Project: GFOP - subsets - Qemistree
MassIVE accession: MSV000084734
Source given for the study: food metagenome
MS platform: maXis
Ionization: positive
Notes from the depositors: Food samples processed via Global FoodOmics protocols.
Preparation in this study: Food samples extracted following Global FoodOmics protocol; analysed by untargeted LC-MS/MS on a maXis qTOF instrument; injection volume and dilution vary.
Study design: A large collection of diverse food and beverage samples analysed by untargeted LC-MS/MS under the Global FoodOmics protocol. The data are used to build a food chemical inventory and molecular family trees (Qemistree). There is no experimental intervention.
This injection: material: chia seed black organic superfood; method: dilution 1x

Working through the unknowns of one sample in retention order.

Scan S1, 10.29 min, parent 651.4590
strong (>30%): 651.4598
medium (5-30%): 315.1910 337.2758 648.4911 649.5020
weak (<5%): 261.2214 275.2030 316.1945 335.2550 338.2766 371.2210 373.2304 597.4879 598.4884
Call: Ion formula probably C39H64NaO6+. This scan alone may not settle the call.

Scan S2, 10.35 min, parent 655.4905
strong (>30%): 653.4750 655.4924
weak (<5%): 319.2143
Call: Ion formula probably C39H68NaO6+. This scan alone may not settle the call.

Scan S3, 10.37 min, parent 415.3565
strong (>30%): 151.0741 [C9H11O2+] 177.0904 [C11H13O2+]
medium (5-30%): 149.0954 [C10H13O+] 152.0768 191.1067 [C12H15O2+] 205.1208 [C13H17O2+]
weak (<5%): 123.0783 135.0787 163.0753 [C10H11O2+] 163.1111 165.0882 178.0913 187.1098 192.1107 201.1267 219.1375 415.3530 [precursor]
Call: Ion formula probably C28H47O2+.
Structure candidates for C28H46O2 [M+H]+, most likely first: CC(C)=CCCC(C)CCCC(C)CCCC1(C)CCc2cc(O)c(C)c(C)c2O1 28%; CC(C)=CCCC(C)CCCC(C)CCCC1(C)CCc2c(C)c(O)cc(C)c2O1 13%; not listed 59%

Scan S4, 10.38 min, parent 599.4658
strong (>30%): 599.4649 [precursor]
medium (5-30%): 121.1014 [C9H13+] 317.2056 [C18H30NaO3+] 320.2526 596.4792 597.4875
weak (<5%): 123.1161 [C9H15+] 133.0999 [C10H13+] 214.1444 263.2366 [C18H31O+] 319.2224 [C18H32NaO3+] 323.1884
Call: Ion formula probably C36H64NaO5+. This scan alone may not settle the call.

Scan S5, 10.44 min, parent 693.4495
strong (>30%): 261.2204 [C18H29O+] 595.4722 [C39H63O4+ (loss of H3PO4)] 596.4757
medium (5-30%): 95.0852 [C7H11+] 107.0842 [C8H11+] 109.1010 [C8H13+] 121.0995 [C9H13+] 133.0990 135.1158 [C10H15+] 147.1151 [C11H15+] 149.1324 [C11H17+] 155.0096 [C3H8O5P+] 163.1467 [C12H19+] 173.0202 [C3H10O6P+] 173.1312 [C13H17+] 243.2090 [C18H27+] 262.2239 317.2463 [C21H33O2+] 335.2574 [C21H35O3+] 336.2606 597.4766
weak (<5%): 81.0709 93.0692 [C7H9+] 98.9842 105.0692 119.0869 123.1174 131.0833 145.1000 159.1145 161.1319 [C12H17+] 175.1449 177.1614 201.1638 539.4465 693.4493 [precursor]
Call: Likely the lipid PA 36:6 (C39H65O8P, [M+H]+).

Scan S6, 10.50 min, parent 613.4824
strong (>30%): 613.4836 [precursor]
medium (5-30%): 81.0703 [C6H9+] 93.0688 [C7H9+] 95.0853 [C7H11+] 107.0841 [C8H11+] 109.1015 [C8H13+] 119.0854 [C9H11+] 121.0994 131.0842 [C10H11+] 133.0988 135.1175 145.0994 [C11H13+] 147.1148 149.1315 [C11H17+] 161.1314 [C12H17+] 163.1462 [C12H19+] 171.1163 [C13H15+] 173.0700 173.1328 [C13H17+] 219.0789 [C16H11O+] 259.2025 263.2331 277.2107 283.2639 333.2454 337.2714 [C21H37O3+] 521.4318 [C36H57O2+ (loss of C3H8O3)] 595.4769
weak (<5%): 123.1175 159.1129 175.1491 185.1315 [C14H17+] 187.1474 [C14H19+] 201.1588 221.1866 596.4791 [C39H64O4+•]
Call: Ion formula probably C39H65O5+.

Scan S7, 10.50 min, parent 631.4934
strong (>30%): 277.2166 [C18H29O2+] 337.2714 [C21H37O3+] 338.2767 351.2498 [C21H35O4+] 613.4819 [C39H65O5+ (loss of H2O)]
medium (5-30%): 93.0700 [C7H9+] 95.0861 [C7H11+] 107.0855 [C8H11+] 109.1019 111.0817 121.1010 [C9H13+] 131.0848 [C10H11+] 133.1006 [C10H13+] 135.1142 137.1351 145.1013 [C11H13+] 147.1164 [C11H15+] 149.1313 [C11H17+] 153.1258 [C10H17O+] 159.1158 [C12H15+] 161.1301 179.1425 [C12H19O+] 187.1487 205.1561 213.1635 [C16H21+] 221.1880 [C15H25O+] 241.1970 259.2050 [C18H27O+] 263.2348 [C18H31O+] 278.2206 333.2423 [C21H33O3+] 335.2642 614.4904 [C39H66O5+•] 615.4865 629.4739 631.4871 [precursor]
Call: Ion formula probably C39H67O6+.

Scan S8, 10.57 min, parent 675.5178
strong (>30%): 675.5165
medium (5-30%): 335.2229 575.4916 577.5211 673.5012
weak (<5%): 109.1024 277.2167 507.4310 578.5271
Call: Ion formula probably C39H72NaO7+. This scan alone may not settle the call.

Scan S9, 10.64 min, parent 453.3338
strong (>30%): 187.0354 [C9H8NaO3+]
medium (5-30%): 188.0388 453.3338 [precursor]
weak (<5%): 205.0462
Call: Ion formula probably C28H46NaO3+.
Structure candidates for C28H46O3 [M+Na]+, most likely first: Cc1c(O)cc2c(c1C=O)OC(C)(CCCC(C)CCCC(C)CCCC(C)C)CC2 11%; Cc1cc(O)c(C=O)c2c1OC(C)(CCCC(C)CCCC(C)CCCC(C)C)CC2 10%; CC(=O)c1c(O)ccc2c1OC(C)(CCCC(C)CCCC(C)CCCC(C)C)CC2 6%; CC(=O)c1cc2c(cc1O)OC(C)(CCCC(C)CCCC(C)CCCC(C)C)CC2 4%; not listed 69%

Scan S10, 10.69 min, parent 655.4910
strong (>30%): 655.4911 [precursor]
weak (<5%): 319.2225 [C18H32NaO3+] 320.2260 337.2695 [C19H38NaO3+] 375.2497 377.2683 [C23H37O4+] 653.4804
Call: Likely formula C39H68O6 ([M+Na]+, ion C39H68NaO6+).

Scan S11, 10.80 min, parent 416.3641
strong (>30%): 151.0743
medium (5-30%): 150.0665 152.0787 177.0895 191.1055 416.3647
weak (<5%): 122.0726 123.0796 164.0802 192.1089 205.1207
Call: Ranked ion formulas (unconfirmed): C26H46N3O+ 0.43. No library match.

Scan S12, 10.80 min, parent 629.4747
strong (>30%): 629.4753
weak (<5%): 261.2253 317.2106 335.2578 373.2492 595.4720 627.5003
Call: Ion formula C37H66NaO6+; adduct and structure open. Another ion of the same compound would help confirm this.

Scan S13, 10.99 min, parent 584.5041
strong (>30%): 304.2627 [C20H34NO+] 306.2780 [C20H36NO+]
medium (5-30%): 305.2663 307.2816 322.2742 [C20H36NO2+] 324.2889 [C20H38NO2+]
weak (<5%): 135.1162 261.2194 323.2779 325.2936
Call: Likely formula C38H65NO3 ([M+H]+, ion C38H66NO3+).
Structure candidates for C38H65NO3 [M+H]+, most likely first: CCC=CCC=CCC=CCCCCCCCC(=O)NCCOC(=O)CCCCCCCC=CCC=CCCCCC (in silico) 11%; not listed 89%

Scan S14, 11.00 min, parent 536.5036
strong (>30%): 262.2521 [C18H32N+]
medium (5-30%): 250.2504 [C17H32N+] 263.2551 280.2632 [C18H34NO+] 282.2783 [C18H36NO+]
weak (<5%): 256.2635 281.2651 518.4923 [C34H64NO2+ (loss of H2O)]
Call: Tentatively the lipid Cer 34:2;O2 (C34H65NO3, [M+H]+).

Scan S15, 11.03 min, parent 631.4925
strong (>30%): 631.4898 [precursor]
medium (5-30%): 319.2238
weak (<5%): 219.1731 [C15H23O+] 256.9209 313.2759 314.2775 320.2286 321.2246 [C16H33O6+] 341.2999 375.2564 585.5366 629.4804 629.5482
Call: Ion formula probably C37H68NaO6+.
